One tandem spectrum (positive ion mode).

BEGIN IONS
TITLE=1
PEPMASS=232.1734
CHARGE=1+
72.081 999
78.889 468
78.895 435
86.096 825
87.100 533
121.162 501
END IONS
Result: Composition C11H23N2O3+; not identified further. What was isolated is the M+1 isotope of that ion. It comes off at 1047 s. CE 50.

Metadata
Sample origin: Escherichia coli
Acquired on: Thermo Orbitrap Exploris 240
Time: 4 h
Material: culture supernatant
Strain: clinical isolate
Dose: 4x MIC
Data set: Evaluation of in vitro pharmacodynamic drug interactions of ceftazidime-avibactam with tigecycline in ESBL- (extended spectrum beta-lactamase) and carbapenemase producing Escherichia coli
